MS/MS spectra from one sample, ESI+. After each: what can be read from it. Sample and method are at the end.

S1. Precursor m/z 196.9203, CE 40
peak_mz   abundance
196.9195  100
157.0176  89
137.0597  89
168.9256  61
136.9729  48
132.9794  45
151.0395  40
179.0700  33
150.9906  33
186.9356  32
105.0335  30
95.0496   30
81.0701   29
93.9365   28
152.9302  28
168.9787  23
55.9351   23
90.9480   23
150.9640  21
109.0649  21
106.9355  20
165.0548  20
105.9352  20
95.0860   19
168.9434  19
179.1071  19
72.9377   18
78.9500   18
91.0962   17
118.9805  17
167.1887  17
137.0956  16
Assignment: Mass differences fit CO to 168.9256, CO2 to 152.9302. The spectrum may be mixed. Eluted at 3.6 min.

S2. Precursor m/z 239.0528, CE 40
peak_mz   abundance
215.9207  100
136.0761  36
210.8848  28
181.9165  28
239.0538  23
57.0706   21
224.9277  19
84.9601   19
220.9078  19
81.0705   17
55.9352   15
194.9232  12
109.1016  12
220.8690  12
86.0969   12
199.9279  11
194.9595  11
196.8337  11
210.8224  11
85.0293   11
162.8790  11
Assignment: By mass alone: 85.0293 C4H5O2+, 81.0705 C6H9+, 57.0706 C4H9+. The spectrum may be mixed. Eluted at 3.7 min.

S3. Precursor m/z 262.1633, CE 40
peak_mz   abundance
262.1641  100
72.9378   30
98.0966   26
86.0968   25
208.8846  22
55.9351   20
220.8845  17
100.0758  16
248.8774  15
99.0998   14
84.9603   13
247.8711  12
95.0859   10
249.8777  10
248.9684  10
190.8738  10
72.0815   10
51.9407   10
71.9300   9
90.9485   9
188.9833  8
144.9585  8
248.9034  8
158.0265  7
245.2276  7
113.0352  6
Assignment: By mass alone: 100.0758 C5H10NO+, 98.0966 C6H12N+, 95.0859 C7H11+, 86.0968 C5H12N+, 72.0815 C4H10N+. The spectrum may be mixed. Eluted at 3.8 min.

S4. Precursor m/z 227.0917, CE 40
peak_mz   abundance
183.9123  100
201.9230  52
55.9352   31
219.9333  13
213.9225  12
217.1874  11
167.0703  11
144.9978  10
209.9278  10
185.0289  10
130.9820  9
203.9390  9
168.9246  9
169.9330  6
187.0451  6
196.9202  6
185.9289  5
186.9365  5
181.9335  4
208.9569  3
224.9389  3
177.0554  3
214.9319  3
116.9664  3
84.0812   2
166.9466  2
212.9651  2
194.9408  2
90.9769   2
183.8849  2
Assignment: Tentative composition C11H15O5+. Another ion of the same compound would help confirm this. Much of the strong signal is not assigned to this ion. The spectrum may be mixed. Eluted at 3.8 min.

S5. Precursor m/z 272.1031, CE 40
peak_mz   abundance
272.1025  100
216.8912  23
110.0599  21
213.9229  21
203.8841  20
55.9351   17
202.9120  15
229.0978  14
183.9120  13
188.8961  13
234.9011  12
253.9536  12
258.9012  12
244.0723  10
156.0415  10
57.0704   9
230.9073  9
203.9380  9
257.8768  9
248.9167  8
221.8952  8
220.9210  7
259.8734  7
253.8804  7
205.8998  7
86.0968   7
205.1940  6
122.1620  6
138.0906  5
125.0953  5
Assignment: Mass differences fit C2H4 to 244.0723, HNCO to 229.0978. By mass alone: 86.0968 C5H12N+, 57.0704 C4H9+. The spectrum may be mixed. Eluted at 3.8 min.

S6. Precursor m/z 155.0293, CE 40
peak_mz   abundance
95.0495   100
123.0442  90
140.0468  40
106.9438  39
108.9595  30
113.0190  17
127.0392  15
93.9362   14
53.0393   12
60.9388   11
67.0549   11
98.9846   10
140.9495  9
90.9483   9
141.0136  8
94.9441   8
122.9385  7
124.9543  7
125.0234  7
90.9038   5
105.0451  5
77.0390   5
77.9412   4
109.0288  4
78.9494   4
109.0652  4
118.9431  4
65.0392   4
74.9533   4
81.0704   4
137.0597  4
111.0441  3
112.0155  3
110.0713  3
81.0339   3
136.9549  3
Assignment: By mass alone: 105.0451 C6H5N2+, 95.0495 C6H7O+, 67.0549 C5H7+, 53.0393 C4H5+. The spectrum may be mixed. Eluted at 3.8 min.

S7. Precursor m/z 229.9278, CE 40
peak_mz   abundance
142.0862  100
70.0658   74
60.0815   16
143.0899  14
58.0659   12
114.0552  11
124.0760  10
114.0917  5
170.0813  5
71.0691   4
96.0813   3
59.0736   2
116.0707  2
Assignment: Not annotated. The spectrum may be mixed. Eluted at 3.9 min.

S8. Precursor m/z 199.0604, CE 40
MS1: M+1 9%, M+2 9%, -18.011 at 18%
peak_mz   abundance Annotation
140.0463  100       C7H8O3+•
155.0699  25        C8H11O3+ (loss of CO2)
95.0493   18        C6H7O+
123.0439  15        C7H7O2+ (loss of C2H4O3)
159.0127  12
74.0969   8
125.0231  8         C6H5O3+ (loss of C3H6O2)
184.9690  7
181.0491  6         C9H9O4+ (loss of H2O)
199.0599  5         precursor
168.9739  5
167.0336  3
53.0392   3
100.0758  3
174.9843  2
130.9817  2
121.0284  2
Assignment: [M+H]+ of C9H10O5; best candidate, uncertain: Syringic acid, COc1cc(C(=O)O)cc(OC)c1O. This spectrum alone may not be enough to confirm it. Eluted at 3.9 min.
Possible structures for C9H10O5 [M+H]+ (probability): Syringic acid, COc1cc(C(=O)O)cc(OC)c1O, p=0.54; other, p=0.46

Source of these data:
Species: Triticum aestivum
Acquired on: Thermo Q Exactive HF-X Orbitrap
Extract: 80% methanol
Method: positive polarity, C18
Strain: Zhoumai 22
Material: grain
Run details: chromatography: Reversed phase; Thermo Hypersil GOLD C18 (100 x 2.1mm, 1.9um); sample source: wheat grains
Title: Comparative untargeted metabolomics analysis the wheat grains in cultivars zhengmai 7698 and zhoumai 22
